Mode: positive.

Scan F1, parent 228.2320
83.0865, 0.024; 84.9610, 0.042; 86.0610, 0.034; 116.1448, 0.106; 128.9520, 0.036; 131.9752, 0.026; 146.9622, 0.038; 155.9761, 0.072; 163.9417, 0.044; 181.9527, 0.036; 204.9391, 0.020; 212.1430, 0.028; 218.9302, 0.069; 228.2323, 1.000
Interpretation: Tentative composition C14H30NO+. Elutes at 10 s.

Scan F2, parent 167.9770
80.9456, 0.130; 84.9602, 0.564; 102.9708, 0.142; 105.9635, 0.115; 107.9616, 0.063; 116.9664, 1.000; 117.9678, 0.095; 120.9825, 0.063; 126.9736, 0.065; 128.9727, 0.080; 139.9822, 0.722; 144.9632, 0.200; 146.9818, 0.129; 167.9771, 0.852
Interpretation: Reads as inorganic or metal-containing ion. Elutes at 15 s.

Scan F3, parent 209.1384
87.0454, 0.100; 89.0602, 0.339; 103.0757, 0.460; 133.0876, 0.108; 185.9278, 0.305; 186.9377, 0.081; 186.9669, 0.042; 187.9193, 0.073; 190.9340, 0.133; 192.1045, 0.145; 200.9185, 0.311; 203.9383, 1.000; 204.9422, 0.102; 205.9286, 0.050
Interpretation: Composition C9H21O5+; not identified further. Some main peaks are unassigned, so the spectrum may be mixed. Elutes at 15 s.

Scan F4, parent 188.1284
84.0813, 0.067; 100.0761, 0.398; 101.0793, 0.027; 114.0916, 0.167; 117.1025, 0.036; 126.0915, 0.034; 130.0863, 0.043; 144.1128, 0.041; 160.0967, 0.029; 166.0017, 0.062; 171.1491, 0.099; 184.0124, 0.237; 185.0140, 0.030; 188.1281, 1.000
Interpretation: Tentative composition C9H18NO3+. Elutes at 21 s.
Peaks:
  m/z 188.1281 C9H18NO3+ (precursor)
  m/z 160.0967 C7H14NO3+ (loss of C2H4)
  m/z 130.0863 C6H12NO2+ (loss of C3H6O)
  m/z 126.0915 C7H12NO+ (loss of C2H6O2)
  m/z 114.0916 C6H12NO+ (loss of C3H6O2)
  m/z 100.0761 C5H10NO+ (loss of C4H8O2)
  m/z 84.0813 C5H10N+

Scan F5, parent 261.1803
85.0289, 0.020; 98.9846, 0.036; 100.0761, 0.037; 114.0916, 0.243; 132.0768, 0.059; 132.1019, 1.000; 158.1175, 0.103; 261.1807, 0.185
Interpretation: Tentative composition C12H25N2O4+. Elutes at 18 s.
Peaks:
  m/z 261.1807 C12H25N2O4+ (precursor)
  m/z 158.1175 C8H16NO2+
  m/z 132.1019 C6H14NO2+
  m/z 114.0916 C6H12NO+

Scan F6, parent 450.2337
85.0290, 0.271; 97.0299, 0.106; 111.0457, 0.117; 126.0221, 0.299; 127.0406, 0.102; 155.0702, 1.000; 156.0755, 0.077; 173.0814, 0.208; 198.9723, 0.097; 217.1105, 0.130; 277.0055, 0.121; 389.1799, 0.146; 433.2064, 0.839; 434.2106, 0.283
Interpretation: Ion C20H36NO10+, likely [M+NH4]+ of C20H32O10; structure open. Elutes at 16 s.
Peaks:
  m/z 433.2064 C20H33O10+ (loss of NH3)
  m/z 389.1799 C18H29O9+ (loss of C2H7NO)
  m/z 217.1105 C13H15NO2+•
  m/z 198.9723 C3H3O10+
  m/z 173.0814 C8H13O4+
  m/z 85.0290 C4H5O2+
Ranked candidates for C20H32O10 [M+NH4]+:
  0.49 1,4,7,14,17,20-hexaoxacyclohexacosane-8,13,21,26-tetrone, O=C1CCCCC(=O)OCCOCCOC(=O)CCCCC(=O)OCCOCCO1
  0.51 something else

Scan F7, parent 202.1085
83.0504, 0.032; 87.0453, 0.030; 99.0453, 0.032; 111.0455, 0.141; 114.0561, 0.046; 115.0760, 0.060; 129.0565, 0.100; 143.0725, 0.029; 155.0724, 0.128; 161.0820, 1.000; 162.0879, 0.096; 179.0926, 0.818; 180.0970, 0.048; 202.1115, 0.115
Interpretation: Composition C10H12N5+; not identified further. Elutes at 6 s.

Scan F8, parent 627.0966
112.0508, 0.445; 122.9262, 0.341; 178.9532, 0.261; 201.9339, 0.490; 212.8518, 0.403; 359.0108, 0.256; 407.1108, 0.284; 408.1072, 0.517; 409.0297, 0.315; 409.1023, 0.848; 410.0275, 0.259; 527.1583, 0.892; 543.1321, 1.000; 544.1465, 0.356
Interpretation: No confident formula. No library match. Elutes at 21 s.

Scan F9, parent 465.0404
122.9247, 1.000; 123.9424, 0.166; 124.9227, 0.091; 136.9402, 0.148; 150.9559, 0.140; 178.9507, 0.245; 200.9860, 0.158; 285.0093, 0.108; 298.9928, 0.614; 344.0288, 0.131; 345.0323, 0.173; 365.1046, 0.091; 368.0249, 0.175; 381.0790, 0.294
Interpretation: Reads as inorganic or metal-containing ion. Elutes at 21 s.

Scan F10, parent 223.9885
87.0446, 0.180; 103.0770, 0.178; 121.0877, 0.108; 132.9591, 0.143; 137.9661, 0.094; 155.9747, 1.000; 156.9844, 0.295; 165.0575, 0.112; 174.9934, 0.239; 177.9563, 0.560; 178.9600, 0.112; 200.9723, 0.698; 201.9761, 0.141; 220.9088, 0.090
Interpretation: Reads as inorganic or metal-containing ion. Elutes at 13 s.

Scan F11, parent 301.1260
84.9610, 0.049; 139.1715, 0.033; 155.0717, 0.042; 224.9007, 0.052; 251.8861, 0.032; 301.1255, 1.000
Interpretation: Tentative composition C12H22NaO7+. This scan alone may not settle the call. Elutes at 12 s.

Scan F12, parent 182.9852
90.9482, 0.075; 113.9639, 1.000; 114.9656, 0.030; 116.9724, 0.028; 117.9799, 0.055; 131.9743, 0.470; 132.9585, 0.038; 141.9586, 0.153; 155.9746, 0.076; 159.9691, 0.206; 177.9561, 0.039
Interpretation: Reads as inorganic or metal-containing ion. Elutes at 12 s.

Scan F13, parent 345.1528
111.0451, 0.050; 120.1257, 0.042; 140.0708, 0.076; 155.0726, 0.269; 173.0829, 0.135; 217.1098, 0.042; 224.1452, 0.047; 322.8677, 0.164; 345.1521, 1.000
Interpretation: Composition C14H26NaO8+; not identified further. This ion alone may not settle the call. Elutes at 15 s.

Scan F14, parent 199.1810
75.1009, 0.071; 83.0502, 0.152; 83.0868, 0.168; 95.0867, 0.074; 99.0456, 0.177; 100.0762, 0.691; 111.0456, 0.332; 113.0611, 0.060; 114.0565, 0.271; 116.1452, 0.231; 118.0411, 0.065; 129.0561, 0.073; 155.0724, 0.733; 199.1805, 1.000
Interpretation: Tentative composition C11H23N2O+. This scan alone may not settle the call. Elutes at 4 s.

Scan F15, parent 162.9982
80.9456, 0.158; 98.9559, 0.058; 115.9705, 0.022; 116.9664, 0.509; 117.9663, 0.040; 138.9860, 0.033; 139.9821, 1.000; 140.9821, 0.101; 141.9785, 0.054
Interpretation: Reads as inorganic or metal-containing ion. Elutes at 13 s.

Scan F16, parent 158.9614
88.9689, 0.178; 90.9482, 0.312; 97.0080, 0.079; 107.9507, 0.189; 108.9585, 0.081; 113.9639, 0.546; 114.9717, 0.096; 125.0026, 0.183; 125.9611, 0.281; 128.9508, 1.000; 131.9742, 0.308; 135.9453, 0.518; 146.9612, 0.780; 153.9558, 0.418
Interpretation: Reads as inorganic or metal-containing ion. Elutes at 12 s.

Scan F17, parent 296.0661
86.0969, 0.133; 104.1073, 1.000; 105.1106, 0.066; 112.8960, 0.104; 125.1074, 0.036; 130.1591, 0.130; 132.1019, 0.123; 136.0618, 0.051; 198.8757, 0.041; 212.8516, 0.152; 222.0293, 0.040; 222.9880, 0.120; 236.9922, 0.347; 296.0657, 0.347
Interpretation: Likely Glycero-3-phosphocholine, C[N+](C)(C)CCOP(=O)([O-])OCC(O)CO (C8H20NO6P, [M+K]+). Elutes at 19 s.
Peaks:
  m/z 296.0657 C8H20KNO6P+ (precursor)
  m/z 236.9922 C5H11KO6P+ (*CCOP(=O)([O-])OCC(O)CO)
  m/z 132.1019 C6H14NO2+
  m/z 104.1073 C5H14NO+ choline
  m/z 86.0969 C5H12N+
Ranked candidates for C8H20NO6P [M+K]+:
  0.73 Glycero-3-phosphocholine, C[N+](C)(C)CCOP(=O)([O-])OCC(O)CO
  0.27 something else

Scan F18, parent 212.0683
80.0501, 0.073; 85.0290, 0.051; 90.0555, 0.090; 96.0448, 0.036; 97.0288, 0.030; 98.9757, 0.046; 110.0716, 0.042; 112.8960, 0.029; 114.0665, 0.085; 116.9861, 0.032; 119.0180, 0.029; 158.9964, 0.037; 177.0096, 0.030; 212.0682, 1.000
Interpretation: Tentative composition C8H15KNO3+. This ion alone may not settle the call. Elutes at 20 s.

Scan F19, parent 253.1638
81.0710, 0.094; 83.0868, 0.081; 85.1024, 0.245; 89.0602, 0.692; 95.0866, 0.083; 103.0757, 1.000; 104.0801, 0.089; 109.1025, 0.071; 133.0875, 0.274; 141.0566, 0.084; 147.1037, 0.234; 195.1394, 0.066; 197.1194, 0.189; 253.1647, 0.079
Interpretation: Likely 2,5,8,11,14-Pentaoxahexadecan-16-ol, COCCOCCOCCOCCOCCO (C11H24O6, [M+H]+). Class: Organooxygen compounds. Elutes at 5 s.
Peaks:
  m/z 253.1647 C11H25O6+ (precursor)
  m/z 109.1025 C8H13+
  m/z 103.0757 C5H11O2+ (*CCOCCOC)
  m/z 95.0866 C7H11+
  m/z 89.0602 C4H9O2+
  m/z 85.1024 C6H13+
  m/z 83.0868 C6H11+
  m/z 81.0710 C6H9+
Ranked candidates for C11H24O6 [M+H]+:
  0.86 2,5,8,11,14-Pentaoxahexadecan-16-ol, COCCOCCOCCOCCOCCO
  0.14 something else

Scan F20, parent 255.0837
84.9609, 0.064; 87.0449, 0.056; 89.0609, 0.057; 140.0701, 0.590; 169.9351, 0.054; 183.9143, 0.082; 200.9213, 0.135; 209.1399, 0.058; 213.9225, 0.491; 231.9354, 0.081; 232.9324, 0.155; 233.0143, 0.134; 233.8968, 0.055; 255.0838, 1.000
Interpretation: Tentative composition C10H16NaO6+. This ion alone may not settle the call. Some main peaks are unassigned, so the spectrum may be mixed. Elutes at 13 s.

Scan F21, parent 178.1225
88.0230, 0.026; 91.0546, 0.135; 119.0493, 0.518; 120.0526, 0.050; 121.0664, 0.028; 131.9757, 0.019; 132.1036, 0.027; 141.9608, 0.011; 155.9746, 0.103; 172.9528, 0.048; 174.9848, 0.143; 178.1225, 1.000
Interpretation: Tentative composition C11H16NO+. Elutes at 12 s.
Peaks:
  m/z 178.1225 C11H16NO+ (precursor)
  m/z 119.0493 C8H7O+ (loss of C3H9N)
  m/z 91.0546 C7H7+ (loss of C4H9NO)

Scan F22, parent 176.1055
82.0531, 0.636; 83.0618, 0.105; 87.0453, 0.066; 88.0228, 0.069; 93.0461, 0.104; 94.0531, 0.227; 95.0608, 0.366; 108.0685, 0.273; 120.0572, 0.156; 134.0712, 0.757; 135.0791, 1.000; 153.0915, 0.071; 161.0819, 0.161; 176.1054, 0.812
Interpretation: By mass alone: 134.0712 C7H8N3+, 87.0453 C4H7O2+. No confident formula. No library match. Elutes at 9 s.

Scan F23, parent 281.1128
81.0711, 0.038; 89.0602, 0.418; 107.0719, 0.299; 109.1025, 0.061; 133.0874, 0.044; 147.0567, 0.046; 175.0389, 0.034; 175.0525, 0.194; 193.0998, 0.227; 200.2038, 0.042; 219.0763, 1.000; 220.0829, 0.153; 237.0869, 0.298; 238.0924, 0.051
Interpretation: By mass alone: 109.1025 C8H13+, 89.0602 C4H9O2+. Often a marker: 89.0602 (polyethylene glycol unit); isomers are possible. No confident formula. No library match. Elutes at 5 s.

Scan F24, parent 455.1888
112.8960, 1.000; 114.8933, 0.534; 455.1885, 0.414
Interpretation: Tentative composition C20H32NaO10+. This ion alone may not settle the call. Some main peaks are unassigned, so the spectrum may be mixed. Elutes at 18 s.

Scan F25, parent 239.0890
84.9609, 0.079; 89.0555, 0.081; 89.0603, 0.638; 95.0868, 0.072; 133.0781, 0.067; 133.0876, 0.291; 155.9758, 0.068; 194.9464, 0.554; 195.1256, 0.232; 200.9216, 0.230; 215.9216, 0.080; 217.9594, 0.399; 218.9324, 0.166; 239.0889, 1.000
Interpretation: Tentative composition C10H16NaO5+. This ion alone may not settle the call. Some main peaks are unassigned, so the spectrum may be mixed. Elutes at 15 s.

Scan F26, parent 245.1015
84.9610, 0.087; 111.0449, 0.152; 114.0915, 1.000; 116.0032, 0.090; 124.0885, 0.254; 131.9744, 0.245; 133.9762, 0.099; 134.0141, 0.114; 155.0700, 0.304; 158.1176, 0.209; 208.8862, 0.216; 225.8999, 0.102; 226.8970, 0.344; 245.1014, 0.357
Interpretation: Tentative composition C10H14N4NaO2+. This scan alone may not settle the call. Elutes at 9 s.
Peaks:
  m/z 245.1014 C10H14N4NaO2+ (precursor)
  m/z 114.0915 C6H12NO+
  m/z 111.0449 C6H7O2+

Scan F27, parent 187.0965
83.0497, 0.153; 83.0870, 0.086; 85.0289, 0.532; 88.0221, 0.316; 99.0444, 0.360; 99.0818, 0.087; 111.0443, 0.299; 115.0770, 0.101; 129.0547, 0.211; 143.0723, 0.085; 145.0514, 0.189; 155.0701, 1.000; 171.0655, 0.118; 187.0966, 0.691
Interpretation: Ion C9H15O4+, likely [M+H]+ of C9H14O4; structure open. Elutes at 3 s.
Peaks:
  m/z 187.0966 C9H15O4+ (precursor)
  m/z 171.0655 C8H11O4+ (loss of CH4)
  m/z 129.0547 C6H9O3+ (loss of C3H6O)
  m/z 111.0443 C6H7O2+ (loss of C3H8O2)
  m/z 99.0818 C6H11O+ (loss of C3H4O3)
  m/z 99.0444 C5H7O2+ (loss of C4H8O2)
  m/z 85.0289 C4H5O2+
  m/z 83.0497 C5H7O+
Ranked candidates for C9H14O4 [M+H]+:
  0.16 4-(1-methoxyethoxy)-2,5-dimethylfuran-3-one, COC(C)OC1=C(C)OC(C)C1=O
  0.84 something else

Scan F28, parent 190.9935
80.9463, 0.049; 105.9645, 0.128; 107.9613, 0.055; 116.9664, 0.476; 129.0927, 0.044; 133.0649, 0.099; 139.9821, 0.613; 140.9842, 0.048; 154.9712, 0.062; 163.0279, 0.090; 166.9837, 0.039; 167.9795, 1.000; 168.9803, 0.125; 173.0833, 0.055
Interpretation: Reads as inorganic or metal-containing ion. Elutes at 13 s.

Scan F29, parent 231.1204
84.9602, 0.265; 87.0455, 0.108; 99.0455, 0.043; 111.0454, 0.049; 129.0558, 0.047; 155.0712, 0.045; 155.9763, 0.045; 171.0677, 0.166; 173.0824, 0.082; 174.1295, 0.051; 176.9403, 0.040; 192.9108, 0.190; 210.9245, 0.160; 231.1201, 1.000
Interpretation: Tentative composition C9H20NaO5+. This scan alone may not settle the call. Elutes at 14 s.

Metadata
Species: Homo sapiens
Acquired on: Q Exactive
Study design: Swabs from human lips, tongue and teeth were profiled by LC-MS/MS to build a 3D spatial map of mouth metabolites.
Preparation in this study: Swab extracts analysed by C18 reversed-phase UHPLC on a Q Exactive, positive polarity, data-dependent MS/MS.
Method: C18 RP-UHPLC, Q Exactive, positive mode
Material: mouth swab
Dataset: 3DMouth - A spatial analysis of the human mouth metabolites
